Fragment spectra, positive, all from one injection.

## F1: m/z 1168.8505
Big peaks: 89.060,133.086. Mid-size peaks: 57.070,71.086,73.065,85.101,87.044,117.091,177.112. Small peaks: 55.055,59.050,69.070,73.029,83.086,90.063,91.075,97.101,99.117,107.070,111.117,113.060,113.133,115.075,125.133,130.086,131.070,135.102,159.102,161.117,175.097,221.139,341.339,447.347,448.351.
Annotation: Assigned ions: 133.086 C6H13O3+, 89.060 C4H9O2+, 87.044 C4H7O2+. [M+NH4]+ of C58H118O21; a weak lead is CCCCCCCCCCCCCCCCCCOCCOCCOCCOCCOCCOCCOCCOCCOCCOCCOCCOCCOCCOCCOCCOCCOCCOCCOCCOCCO or something close to it. Estimated probability 0.51. RT 368 s.
Possible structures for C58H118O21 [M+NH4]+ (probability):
- CCCCCCCCCCCCCCCCCCOCCOCCOCCOCCOCCOCCOCCOCCOCCOCCOCCOCCOCCOCCOCCOCCOCCOCCOCCOCCO, p=51%
- other, p=49%

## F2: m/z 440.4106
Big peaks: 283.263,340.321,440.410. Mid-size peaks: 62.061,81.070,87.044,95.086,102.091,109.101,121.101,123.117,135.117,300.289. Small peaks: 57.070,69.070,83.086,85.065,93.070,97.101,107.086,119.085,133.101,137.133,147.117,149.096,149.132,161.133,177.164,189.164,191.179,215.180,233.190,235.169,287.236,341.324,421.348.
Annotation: Peaks explained: 340.321 C21H42NO2+, 283.263 C18H35O2+. Ion formula probably C27H54NO3+. Estimated probability 0.88. RT 361 s.

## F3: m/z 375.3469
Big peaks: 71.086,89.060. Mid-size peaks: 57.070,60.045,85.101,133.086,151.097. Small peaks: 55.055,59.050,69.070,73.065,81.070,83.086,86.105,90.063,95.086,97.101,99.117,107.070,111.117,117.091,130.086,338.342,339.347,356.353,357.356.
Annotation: Peaks explained: 151.097 C6H15O4+, 71.086 C5H11+, 57.070 C4H9+. [M+H]+ of C22H46O4; a weak lead is 1-[2-[2-(2-butoxyethoxy)ethoxy]ethoxy]dodecane, CCCCCCCCCCCCOCCOCCOCCOCCCC or something close to it. Estimated probability 0.61. RT 359 s.
Possible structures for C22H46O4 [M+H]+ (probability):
- 1-[2-[2-(2-butoxyethoxy)ethoxy]ethoxy]dodecane, CCCCCCCCCCCCOCCOCCOCCOCCCC, p=61%
- 2-[2-(2-hexadecoxyethoxy)ethoxy]ethanol, CCCCCCCCCCCCCCCCOCCOCCOCCO, p=9%
- other, p=30%

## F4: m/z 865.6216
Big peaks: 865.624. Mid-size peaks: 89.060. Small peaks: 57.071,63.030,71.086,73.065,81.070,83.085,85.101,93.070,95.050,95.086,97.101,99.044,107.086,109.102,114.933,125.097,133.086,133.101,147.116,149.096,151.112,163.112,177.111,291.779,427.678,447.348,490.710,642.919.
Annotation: Ion C44H90NaO14+, likely [M+Na]+ of C44H90O14; structure open. Another ion of the same compound would help confirm this. Estimated probability 0.71. RT 371 s.

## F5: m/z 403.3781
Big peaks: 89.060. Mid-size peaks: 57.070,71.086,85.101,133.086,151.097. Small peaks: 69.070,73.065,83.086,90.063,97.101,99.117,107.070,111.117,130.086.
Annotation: Fragment formulas: 151.097 C6H15O4+, 71.086 C5H11+, 57.070 C4H9+. [M+H]+ of C24H50O4; probably 2-[2-(2-octadecoxyethoxy)ethoxy]ethanol, CCCCCCCCCCCCCCCCCCOCCOCCOCCO or a near isomer. Likely class: Organooxygen compounds. Estimated probability 0.72. RT 378 s.
Possible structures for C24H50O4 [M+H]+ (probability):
- 2-[2-(2-octadecoxyethoxy)ethoxy]ethanol, CCCCCCCCCCCCCCCCCCOCCOCCOCCO, p=72%
- other, p=28%

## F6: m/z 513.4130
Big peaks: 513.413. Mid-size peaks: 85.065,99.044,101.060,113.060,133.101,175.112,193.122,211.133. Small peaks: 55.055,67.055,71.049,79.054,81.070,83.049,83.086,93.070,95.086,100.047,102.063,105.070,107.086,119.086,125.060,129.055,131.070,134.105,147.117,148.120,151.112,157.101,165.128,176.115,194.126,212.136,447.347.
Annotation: Ion C28H58NaO6+, likely [M+Na]+ of C28H58O6; structure open. Another ion of the same compound would help confirm this. Estimated probability 0.74. RT 376 s.

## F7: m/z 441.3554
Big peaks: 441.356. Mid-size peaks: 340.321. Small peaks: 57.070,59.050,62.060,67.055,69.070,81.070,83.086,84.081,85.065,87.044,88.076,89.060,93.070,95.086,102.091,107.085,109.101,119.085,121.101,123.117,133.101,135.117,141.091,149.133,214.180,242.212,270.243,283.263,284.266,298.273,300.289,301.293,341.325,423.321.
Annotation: Ion formula C24H50NaO5+; adduct and structure open. Another ion of the same compound would help confirm this. RT 359 s.

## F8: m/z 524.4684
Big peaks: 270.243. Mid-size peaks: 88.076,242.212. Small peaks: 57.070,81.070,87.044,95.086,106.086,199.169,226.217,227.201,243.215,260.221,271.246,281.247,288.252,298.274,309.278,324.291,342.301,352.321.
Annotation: By mass alone: 106.086 C4H12NO2+, 88.076 C4H10NO+. Ranked ion formulas (unconfirmed): C32H62NO4+ (92% of fragment height). RT 398 s.

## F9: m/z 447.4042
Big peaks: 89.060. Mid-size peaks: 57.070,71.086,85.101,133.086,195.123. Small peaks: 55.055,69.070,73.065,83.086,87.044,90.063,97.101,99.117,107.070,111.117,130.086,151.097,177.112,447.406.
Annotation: Main product ions: 85.101 C6H13+, 71.086 C5H11+, 57.070 C4H9+. [M+H]+ of C26H54O5; a weak lead is 2-[2-[2-(2-octadecoxyethoxy)ethoxy]ethoxy]ethanol, CCCCCCCCCCCCCCCCCCOCCOCCOCCOCCO or something close to it. Likely class: Organooxygen compounds. Estimated probability 0.53. RT 376 s.
Possible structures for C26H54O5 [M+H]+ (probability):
- 2-[2-[2-(2-octadecoxyethoxy)ethoxy]ethoxy]ethanol, CCCCCCCCCCCCCCCCCCOCCOCCOCCOCCO, p=53%
- other, p=47%

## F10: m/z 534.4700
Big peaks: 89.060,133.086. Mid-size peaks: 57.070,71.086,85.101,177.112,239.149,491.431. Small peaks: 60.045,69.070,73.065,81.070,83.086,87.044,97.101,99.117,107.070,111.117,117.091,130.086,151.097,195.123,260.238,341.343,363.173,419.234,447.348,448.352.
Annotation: Ion formula probably C30H64NO6+. Another ion of the same compound would help confirm this. Estimated probability 0.71. RT 375 s.

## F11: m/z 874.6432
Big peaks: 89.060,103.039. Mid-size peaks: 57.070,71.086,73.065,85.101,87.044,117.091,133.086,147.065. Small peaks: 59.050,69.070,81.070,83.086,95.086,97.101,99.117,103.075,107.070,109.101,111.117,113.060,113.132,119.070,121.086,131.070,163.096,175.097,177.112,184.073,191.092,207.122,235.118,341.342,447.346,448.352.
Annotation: Assigned ions: 103.039 C4H7O3+, 89.060 C4H9O2+, 71.086 C5H11+, 57.070 C4H9+. Ion formula probably C44H92NO15+. Estimated probability 0.56. RT 365 s.
Possible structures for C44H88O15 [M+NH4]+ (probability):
- CCCCCCCCCCCCCCCCCCOCCOCCOCCOCCOCCOCCOCCOCCOCCOCCOCCOCCOCC(=O)O, p=44%
- other, p=56%

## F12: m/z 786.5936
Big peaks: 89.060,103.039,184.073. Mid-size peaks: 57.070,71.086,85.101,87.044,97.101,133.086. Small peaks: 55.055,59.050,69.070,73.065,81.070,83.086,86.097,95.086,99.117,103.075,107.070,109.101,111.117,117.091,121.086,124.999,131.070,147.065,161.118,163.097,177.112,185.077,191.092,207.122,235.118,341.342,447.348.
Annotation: By mass alone: 103.039 C4H7O3+, 89.060 C4H9O2+, 85.101 C6H13+, 71.086 C5H11+, 57.070 C4H9+. RT 366 s.

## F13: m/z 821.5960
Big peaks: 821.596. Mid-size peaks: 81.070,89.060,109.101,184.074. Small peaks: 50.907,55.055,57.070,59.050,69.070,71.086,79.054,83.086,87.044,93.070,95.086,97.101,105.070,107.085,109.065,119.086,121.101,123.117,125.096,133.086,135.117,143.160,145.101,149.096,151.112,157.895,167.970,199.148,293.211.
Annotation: By mass alone: 109.101 C8H13+, 95.086 C7H11+, 89.060 C4H9O2+, 81.070 C6H9+, 57.070 C4H9+. RT 372 s.

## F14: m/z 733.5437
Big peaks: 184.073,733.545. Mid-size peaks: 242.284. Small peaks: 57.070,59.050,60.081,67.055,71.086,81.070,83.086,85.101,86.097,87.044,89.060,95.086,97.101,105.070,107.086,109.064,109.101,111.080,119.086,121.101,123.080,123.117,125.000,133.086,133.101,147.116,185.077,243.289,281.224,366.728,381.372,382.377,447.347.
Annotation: By mass alone: 95.086 C7H11+, 86.097 C5H12N+, 81.070 C6H9+, 71.086 C5H11+. RT 374 s.

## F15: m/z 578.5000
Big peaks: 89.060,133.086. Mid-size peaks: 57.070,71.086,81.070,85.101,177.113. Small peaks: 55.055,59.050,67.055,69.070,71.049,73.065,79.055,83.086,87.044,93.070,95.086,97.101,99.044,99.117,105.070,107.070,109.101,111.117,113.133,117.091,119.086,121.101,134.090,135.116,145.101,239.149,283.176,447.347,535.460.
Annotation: Ion formula probably C32H68NO7+. Another ion of the same compound would help confirm this. Estimated probability 0.89. RT 376 s.

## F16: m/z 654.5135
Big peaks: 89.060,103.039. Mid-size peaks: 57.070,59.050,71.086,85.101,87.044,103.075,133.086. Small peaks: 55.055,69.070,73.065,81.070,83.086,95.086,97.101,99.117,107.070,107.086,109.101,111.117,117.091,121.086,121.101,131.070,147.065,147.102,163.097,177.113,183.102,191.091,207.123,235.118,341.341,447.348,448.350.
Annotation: Assigned ions: 103.075 C5H11O2+, 103.039 C4H7O3+, 87.044 C4H7O2+, 85.101 C6H13+, 71.086 C5H11+, 57.070 C4H9+. [M+NH4]+ of C34H68O10; a weak lead is CCCCCCCCCCCCCCCCCCOCCOCCOCCOCCOCCOCCOCCOCC(=O)O or something close to it. Estimated probability 0.60. RT 367 s.
Possible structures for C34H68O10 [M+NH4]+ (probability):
- CCCCCCCCCCCCCCCCCCOCCOCCOCCOCCOCCOCCOCCOCC(=O)O, p=60%
- other, p=40%

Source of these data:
Source: Homo sapiens
Acquired on: Q Exactive
Study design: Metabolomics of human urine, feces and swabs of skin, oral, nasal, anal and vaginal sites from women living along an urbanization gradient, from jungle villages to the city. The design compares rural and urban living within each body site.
Material: arm skin
Method: C18 positive ESI, Q Exactive
Clinical group: healthy
Extract: ethanol-water (9:1)
Data set: Amerindians UrbanizationGradient
Tags: feces, urine, skin, urban
Repository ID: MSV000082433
